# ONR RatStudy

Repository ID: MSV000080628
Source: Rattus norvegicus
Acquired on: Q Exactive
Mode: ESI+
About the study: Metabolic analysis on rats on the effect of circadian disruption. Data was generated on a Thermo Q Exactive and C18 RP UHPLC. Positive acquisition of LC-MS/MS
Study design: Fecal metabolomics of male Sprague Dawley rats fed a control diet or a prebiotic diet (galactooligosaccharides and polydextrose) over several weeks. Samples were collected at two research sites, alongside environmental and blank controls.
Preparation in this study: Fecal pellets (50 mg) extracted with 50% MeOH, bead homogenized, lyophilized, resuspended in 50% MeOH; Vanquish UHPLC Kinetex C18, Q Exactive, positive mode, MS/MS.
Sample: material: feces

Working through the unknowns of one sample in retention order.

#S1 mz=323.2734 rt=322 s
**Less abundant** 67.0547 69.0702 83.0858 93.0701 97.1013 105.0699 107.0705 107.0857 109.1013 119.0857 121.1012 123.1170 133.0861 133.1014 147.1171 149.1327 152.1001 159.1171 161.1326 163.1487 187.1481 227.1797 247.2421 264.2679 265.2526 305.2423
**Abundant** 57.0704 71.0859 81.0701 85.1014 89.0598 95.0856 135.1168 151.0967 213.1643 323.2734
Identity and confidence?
Best ion formula, uncertain: C24H35+. Another ion of the same compound would help confirm this.
Peak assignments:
- 57.0704 C4H9+
- 67.0547 C5H7+
- 69.0702 C5H9+
- 71.0859 C5H11+
- 81.0701 C6H9+
- 83.0858 C6H11+
- 85.1014 C6H13+
- 93.0701 C7H9+
- 95.0856 C7H11+
- 97.1013 C7H13+
- 105.0699 C8H9+
- 107.0857 C8H11+
- 109.1013 C8H13+
- 119.0857 C9H11+
- 121.1012 C9H13+
- 123.1170 C9H15+
- 133.1014 C10H13+
- 135.1168 C10H15+
- 147.1171 C11H15+
- 149.1327 C11H17+
- 159.1171 C12H15+
- 161.1326 C12H17+
- 163.1487 C12H19+
- 187.1481 C14H19+
- 213.1643 C16H21+
- 227.1797 C17H23+
- 247.2421 C18H31+
- 323.2734 precursor

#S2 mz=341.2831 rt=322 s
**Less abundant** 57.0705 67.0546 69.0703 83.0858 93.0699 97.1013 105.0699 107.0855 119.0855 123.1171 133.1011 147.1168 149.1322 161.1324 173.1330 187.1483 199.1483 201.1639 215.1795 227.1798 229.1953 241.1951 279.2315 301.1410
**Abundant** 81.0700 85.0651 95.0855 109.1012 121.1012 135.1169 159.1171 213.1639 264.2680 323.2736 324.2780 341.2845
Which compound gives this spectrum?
Ion formula C24H37O+; adduct and structure open. Likely class: Steroids and steroid derivatives. This scan alone may not settle the call.
Peak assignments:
- 57.0705 C4H9+
- 67.0546 C5H7+
- 69.0703 C5H9+
- 81.0700 C6H9+
- 83.0858 C6H11+
- 85.0651 C5H9O+
- 93.0699 C7H9+
- 95.0855 C7H11+
- 97.1013 C7H13+
- 105.0699 C8H9+
- 107.0855 C8H11+
- 109.1012 C8H13+
- 119.0855 C9H11+
- 121.1012 C9H13+
- 123.1171 C9H15+
- 133.1011 C10H13+
- 135.1169 C10H15+
- 147.1168 C11H15+
- 149.1322 C11H17+
- 159.1171 C12H15+
- 161.1324 C12H17+
- 173.1330 C13H17+
- 187.1483 C14H19+
- 199.1483 C15H19+
- 201.1639 C15H21+
- 213.1639 C16H21+
- 215.1795 C16H23+
- 227.1798 C17H23+
- 229.1953 C17H25+
- 241.1951 C18H25+
- 323.2736 C24H35+
- 341.2845 precursor

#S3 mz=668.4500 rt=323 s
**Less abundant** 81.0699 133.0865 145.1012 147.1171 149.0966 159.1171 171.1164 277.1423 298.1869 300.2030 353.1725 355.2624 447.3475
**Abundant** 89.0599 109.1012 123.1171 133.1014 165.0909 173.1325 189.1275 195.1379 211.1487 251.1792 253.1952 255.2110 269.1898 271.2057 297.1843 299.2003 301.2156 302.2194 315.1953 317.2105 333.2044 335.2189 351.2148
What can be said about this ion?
Ion C40H62NO7+, likely [M+NH4]+ of C40H58O7; structure open. This scan alone may not settle the call.
Peak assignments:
- 81.0699 C6H9+
- 109.1012 C8H13+
- 123.1171 C9H15+
- 133.1014 C10H13+
- 145.1012 C11H13+
- 147.1171 C11H15+
- 149.0966 C10H13O+
- 159.1171 C12H15+
- 165.0909 C10H13O2+
- 171.1164 C13H15+
- 173.1325 C13H17+
- 189.1275 C13H17O+
- 195.1379 C12H19O2+
- 211.1487 C16H19+
- 251.1792 C19H23+
- 253.1952 C19H25+
- 255.2110 C19H27+
- 269.1898 C19H25O+
- 271.2057 C19H27O+
- 277.1423 C16H21O4+
- 297.1843 C20H25O2+
- 299.2003 C20H27O2+
- 301.2156 C20H29O2+
- 315.1953 C20H27O3+
- 317.2105 C20H29O3+
- 333.2044 C20H29O4+
- 351.2148 C20H31O5+
- 353.1725 C22H25O4+
- 355.2624 C24H35O2+
- 447.3475 C28H47O4+
